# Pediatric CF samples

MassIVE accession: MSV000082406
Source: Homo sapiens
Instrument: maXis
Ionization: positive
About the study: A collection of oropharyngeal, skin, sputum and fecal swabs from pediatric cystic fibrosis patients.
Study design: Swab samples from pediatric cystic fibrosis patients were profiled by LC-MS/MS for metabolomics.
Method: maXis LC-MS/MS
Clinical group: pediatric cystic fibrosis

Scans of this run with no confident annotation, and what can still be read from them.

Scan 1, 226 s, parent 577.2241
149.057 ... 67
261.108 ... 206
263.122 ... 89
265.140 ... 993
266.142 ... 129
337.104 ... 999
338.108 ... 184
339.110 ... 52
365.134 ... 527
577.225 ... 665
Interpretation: Best ion formula, uncertain: C27H38NaO12+. This ion alone may not settle the call.
Peak formulas, by exact mass: m/z 577.225 precursor | m/z 365.134 C20H22NaO5+ | m/z 337.104 C18H18NaO5+ | m/z 265.140 C13H22NaO4+ | m/z 261.108 C13H18NaO4+ | m/z 149.057 C7H10NaO2+

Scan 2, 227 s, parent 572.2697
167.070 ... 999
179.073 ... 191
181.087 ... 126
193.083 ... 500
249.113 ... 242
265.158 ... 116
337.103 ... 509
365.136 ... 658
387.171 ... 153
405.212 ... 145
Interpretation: The ion is C27H42NO12+. A better scan would help confirm this.

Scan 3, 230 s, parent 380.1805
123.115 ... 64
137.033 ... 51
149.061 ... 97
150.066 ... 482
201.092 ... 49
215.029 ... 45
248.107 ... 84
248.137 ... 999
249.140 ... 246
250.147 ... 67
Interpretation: Likely CCCCCC(=O)Cc1cnc2ccn(C3OC(CO)C(O)C3O)c(=O)n12 (C18H25N3O6, [M+H]+). Class: Pyrimidine nucleosides.
Structure candidates for C18H25N3O6 [M+H]+, most likely first: CCCCCC(=O)Cc1cnc2ccn(C3OC(CO)C(O)C3O)c(=O)n12: 72% | other: 28%
Peak formulas, by exact mass: m/z 248.107 C17H14NO+ | m/z 215.029 C7H7N2O6+ | m/z 150.066 C7H8N3O+

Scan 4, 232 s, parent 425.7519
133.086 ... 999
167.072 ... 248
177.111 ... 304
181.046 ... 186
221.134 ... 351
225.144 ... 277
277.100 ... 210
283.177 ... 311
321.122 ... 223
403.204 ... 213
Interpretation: Low-mass fragments fit 133.086 C6H13O3+. Possible markers: 133.086 (polyethylene glycol unit). Formula: undetermined. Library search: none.

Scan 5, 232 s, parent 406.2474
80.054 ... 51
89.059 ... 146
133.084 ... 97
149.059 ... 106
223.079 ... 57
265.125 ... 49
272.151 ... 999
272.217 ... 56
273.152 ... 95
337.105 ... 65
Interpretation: Best ion formula, uncertain: C25H32N3O2+.
Peak formulas, by exact mass: m/z 272.151 C16H20N2O2+• | m/z 149.059 C9H9O2+

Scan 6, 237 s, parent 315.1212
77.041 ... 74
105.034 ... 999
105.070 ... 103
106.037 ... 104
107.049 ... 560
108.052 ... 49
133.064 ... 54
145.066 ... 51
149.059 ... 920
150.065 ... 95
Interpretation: Likely Diethylene glycol dibenzoate, O=C(OCCOCCOC(=O)c1ccccc1)c1ccccc1 (C18H18O5, [M+H]+). Class: Benzene and substituted derivatives.
Structure candidates for C18H18O5 [M+H]+, most likely first: Diethylene glycol dibenzoate, O=C(OCCOCCOC(=O)c1ccccc1)c1ccccc1: 88% | other: 12%
Peak formulas, by exact mass: m/z 149.059 C9H9O2+ | m/z 133.064 C9H9O+ | m/z 107.049 C7H7O+ | m/z 105.070 C8H9+ | m/z 105.034 C7H5O+ benzoyl

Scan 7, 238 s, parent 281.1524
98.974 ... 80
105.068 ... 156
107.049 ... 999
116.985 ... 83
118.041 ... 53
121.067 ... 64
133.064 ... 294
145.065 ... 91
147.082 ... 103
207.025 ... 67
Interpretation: The ion is C19H21O2+. A better scan would help confirm this.
Peak formulas, by exact mass: m/z 145.065 C10H9O+ | m/z 133.064 C9H9O+ | m/z 107.049 C7H7O+

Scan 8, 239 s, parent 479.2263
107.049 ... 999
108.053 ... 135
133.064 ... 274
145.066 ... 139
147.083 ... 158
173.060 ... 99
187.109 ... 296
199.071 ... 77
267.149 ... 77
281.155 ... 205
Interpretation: C25H35O9+; most likely C25H34O9 as [M+H]+. No structure assigned. A better scan would help confirm this.
Structure candidates for C25H34O9 [M+H]+, most likely first: OCC1OC(OC(CCc2ccc(O)cc2)CC(O)CCc2ccc(O)cc2)C(O)C(O)C1O: 30% | OCC1OC(OC(CCc2ccc(O)cc2)C(O)CCCc2ccc(O)cc2)C(O)C(O)C1O: 7% | other: 63%
Peak formulas, by exact mass: m/z 173.060 C11H9O2+ | m/z 133.064 C9H9O+ | m/z 107.049 C7H7O+
